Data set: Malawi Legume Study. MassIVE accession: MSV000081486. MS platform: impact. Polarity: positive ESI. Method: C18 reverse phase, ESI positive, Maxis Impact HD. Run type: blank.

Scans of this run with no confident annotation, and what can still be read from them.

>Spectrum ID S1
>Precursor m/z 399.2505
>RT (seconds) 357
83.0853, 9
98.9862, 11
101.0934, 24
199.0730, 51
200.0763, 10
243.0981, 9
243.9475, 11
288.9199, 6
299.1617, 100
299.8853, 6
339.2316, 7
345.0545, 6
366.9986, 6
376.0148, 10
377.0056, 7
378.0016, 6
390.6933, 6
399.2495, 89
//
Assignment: [M+H]+ of C18H39O7P; probably Tri(butoxyethyl)phosphate, CCCCOCCOP(=O)(OCCOCCCC)OCCOCCCC or a near isomer. Class: Organic phosphoric acids and derivatives.
Peak assignments: 339.2316: C16H36O5P+ (C2H4O2 lost); 299.1617: C12H28O6P+ (C6H12O lost); 243.0981: C8H20O6P+ (C10H20O lost); 199.0730: C6H16O5P+; 83.0853: C6H11+
Chance of each structure for C18H39O7P [M+H]+: Tri(butoxyethyl)phosphate, CCCCOCCOP(=O)(OCCOCCCC)OCCOCCCC 43%; tris[1-(2-methylpropoxy)ethyl] phosphate, CC(C)COC(C)OP(=O)(OC(C)OCC(C)C)OC(C)OCC(C)C 17%; other 40%

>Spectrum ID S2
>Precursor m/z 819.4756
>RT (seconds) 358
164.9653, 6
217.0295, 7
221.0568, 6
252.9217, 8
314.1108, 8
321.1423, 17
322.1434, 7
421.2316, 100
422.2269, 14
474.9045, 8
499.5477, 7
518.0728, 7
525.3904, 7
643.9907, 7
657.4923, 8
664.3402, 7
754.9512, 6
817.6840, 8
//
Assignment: Ion formula probably C36H78NaO14P2+. A better scan would help confirm this.
Peak assignments: 525.3904: C27H58O7P+

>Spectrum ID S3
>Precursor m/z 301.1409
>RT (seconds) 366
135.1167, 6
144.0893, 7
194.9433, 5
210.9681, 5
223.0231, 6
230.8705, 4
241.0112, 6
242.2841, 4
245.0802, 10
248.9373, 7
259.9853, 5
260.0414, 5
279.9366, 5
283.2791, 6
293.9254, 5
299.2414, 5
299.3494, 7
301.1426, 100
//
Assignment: Ion formula probably C16H22NaO4+.

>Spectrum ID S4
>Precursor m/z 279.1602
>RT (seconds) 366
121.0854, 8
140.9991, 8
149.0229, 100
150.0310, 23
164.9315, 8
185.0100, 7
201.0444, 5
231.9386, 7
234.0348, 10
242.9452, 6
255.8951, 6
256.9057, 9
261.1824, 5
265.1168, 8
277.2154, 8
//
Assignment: C16H23O4+; most likely C16H22O4 as [M+H]+. No structure assigned.
Peak assignments: 149.0229: C8H5O3+ (C8H18O lost); 121.0854: C5H13O3+ (C11H10O lost)
Chance of each structure for C16H22O4 [M+H]+: Dibutyl phthalate, CCCCOC(=O)c1ccccc1C(=O)OCCCC 17%; Diisobutyl phthalate, CC(C)COC(=O)c1ccccc1C(=O)OCC(C)C 3%; other 80%

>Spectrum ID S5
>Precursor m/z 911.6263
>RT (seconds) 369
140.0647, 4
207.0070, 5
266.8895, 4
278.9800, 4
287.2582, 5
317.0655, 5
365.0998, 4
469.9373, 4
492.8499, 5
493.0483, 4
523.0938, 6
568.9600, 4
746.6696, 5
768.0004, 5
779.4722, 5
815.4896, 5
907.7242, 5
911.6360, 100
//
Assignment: Ion formula probably C45H92NaO16+. Another ion of the same compound would help confirm this.

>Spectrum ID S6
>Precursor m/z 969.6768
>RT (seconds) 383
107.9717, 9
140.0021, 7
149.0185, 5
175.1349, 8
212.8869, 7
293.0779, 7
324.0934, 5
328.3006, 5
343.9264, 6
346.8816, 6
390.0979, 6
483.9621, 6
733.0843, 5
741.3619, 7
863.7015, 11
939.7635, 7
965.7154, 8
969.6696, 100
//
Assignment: Ion formula probably C48H98NaO17+. Another ion of the same compound would help confirm this.

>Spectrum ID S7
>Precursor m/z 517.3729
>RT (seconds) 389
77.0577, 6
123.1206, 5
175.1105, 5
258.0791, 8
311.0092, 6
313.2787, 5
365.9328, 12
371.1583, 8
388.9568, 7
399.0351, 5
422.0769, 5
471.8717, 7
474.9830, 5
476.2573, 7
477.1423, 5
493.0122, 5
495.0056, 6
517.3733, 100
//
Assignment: Ion formula probably C26H54NaO8+. Another ion of the same compound would help confirm this.

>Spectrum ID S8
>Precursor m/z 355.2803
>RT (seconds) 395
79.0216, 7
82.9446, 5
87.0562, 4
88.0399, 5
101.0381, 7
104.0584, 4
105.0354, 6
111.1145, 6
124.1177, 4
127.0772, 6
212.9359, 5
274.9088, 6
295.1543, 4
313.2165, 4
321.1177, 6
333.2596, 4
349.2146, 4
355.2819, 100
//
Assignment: Ion formula probably C19H40NaO4+. Another ion of the same compound would help confirm this.

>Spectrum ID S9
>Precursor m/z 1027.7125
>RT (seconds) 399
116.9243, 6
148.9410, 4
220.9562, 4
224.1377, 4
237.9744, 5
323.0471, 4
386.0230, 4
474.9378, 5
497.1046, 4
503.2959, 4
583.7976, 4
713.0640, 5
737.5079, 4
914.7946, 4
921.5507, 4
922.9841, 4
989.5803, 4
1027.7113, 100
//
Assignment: Ion formula probably C51H104NaO18+. Another ion of the same compound would help confirm this.

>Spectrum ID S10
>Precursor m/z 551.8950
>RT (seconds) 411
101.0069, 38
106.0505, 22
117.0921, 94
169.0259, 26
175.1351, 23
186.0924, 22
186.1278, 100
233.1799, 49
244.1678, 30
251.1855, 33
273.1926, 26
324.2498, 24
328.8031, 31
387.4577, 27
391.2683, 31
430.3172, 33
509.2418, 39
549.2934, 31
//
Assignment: By mass alone: 117.0921 C6H13O2+, 106.0505 C3H8NO3+.

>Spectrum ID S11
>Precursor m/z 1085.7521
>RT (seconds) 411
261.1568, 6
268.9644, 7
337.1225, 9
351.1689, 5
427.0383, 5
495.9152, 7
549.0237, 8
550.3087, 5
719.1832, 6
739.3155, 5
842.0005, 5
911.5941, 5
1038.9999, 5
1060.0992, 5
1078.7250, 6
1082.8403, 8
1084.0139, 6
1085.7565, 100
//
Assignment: Composition C54H110NaO19+; not identified further. Another ion of the same compound would help confirm this.

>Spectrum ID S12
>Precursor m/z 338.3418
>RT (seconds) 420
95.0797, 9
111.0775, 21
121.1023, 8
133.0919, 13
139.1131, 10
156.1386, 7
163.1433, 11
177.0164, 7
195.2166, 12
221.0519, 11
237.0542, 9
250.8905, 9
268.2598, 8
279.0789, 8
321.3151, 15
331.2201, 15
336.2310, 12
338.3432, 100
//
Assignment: Ion formula probably C22H44NO+.

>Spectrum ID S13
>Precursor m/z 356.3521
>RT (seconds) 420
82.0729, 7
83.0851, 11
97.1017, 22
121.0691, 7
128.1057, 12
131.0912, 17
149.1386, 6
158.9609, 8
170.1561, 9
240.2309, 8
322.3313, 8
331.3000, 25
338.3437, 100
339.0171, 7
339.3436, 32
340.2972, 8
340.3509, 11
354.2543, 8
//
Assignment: C22H46NO2+; most likely C22H45NO2 as [M+H]+. No structure assigned.
Peak assignments: 338.3437: C22H44NO+ (H2O lost); 240.2309: C15H30NO+ (C7H16O lost); 97.1017: C7H13+; 83.0851: C6H11+

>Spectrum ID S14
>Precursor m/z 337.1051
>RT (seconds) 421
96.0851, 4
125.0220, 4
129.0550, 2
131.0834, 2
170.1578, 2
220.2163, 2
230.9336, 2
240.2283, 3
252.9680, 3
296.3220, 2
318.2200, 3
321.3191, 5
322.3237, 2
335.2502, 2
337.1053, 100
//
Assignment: Ion formula probably C18H18NaO5+. A better scan would help confirm this.

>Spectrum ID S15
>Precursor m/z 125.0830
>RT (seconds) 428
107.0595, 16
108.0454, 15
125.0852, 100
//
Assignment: Ion formula probably C5H9N4+. A better scan would help confirm this.

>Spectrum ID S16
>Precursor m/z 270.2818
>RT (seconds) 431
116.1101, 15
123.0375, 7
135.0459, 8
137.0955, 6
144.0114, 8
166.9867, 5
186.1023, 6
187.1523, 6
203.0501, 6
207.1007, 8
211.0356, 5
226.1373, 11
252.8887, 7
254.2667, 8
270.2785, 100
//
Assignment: Ion formula probably C17H36NO+. A better scan would help confirm this.

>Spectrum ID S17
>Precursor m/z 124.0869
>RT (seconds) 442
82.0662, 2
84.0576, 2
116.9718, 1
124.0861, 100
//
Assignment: C6H10N3+; most likely C6H9N3 as [M+H]+. No structure assigned.

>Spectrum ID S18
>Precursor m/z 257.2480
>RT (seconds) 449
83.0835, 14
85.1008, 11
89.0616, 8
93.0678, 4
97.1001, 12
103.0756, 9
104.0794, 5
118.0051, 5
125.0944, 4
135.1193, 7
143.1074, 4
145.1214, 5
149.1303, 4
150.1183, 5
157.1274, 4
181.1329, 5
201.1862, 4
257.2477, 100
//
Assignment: C16H33O2+; most likely C16H32O2 as [M+H]+. No structure assigned.

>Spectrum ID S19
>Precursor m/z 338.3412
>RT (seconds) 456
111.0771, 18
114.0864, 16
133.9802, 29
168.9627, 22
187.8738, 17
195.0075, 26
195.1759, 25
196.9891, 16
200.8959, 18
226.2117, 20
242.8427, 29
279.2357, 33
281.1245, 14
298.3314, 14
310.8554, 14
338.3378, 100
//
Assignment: Ion formula probably C22H44NO+. A better scan would help confirm this.

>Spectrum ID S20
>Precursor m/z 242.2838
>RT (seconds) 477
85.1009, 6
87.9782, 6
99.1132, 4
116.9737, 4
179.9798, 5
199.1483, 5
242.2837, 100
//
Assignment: Ion formula probably C16H36N+.

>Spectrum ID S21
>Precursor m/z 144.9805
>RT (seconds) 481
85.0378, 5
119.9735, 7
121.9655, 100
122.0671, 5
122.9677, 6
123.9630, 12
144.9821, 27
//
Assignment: Ion formula probably C2H7ClO3P+. A better scan would help confirm this. Some main peaks are unassigned, so the spectrum may be mixed.

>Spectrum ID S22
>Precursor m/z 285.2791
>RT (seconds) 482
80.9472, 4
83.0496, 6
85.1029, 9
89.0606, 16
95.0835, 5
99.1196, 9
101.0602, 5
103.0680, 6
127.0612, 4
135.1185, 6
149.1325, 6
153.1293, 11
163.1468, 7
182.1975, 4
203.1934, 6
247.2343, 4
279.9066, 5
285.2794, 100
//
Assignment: Composition C18H37O2+; not identified further.

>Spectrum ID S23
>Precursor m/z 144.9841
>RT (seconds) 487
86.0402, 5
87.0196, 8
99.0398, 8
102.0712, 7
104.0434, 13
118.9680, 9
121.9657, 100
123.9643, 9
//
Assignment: Ion formula probably C5H2N2NaS+. A better scan would help confirm this. Some main peaks are unassigned, so the spectrum may be mixed.

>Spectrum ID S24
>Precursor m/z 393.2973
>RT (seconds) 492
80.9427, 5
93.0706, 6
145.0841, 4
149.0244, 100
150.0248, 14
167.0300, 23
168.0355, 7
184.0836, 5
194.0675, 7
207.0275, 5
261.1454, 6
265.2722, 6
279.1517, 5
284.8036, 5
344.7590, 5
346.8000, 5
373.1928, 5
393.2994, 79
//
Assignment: Ion formula probably C24H41O4+. A better scan would help confirm this.
Peak assignments: 393.2994: precursor; 149.0244: C8H5O3+; 93.0706: C7H9+

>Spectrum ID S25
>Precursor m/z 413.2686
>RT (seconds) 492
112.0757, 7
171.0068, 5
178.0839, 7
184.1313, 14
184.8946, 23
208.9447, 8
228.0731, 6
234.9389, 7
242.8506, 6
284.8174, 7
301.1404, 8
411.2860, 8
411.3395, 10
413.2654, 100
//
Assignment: Ion formula probably C24H38NaO4+. A better scan would help confirm this.
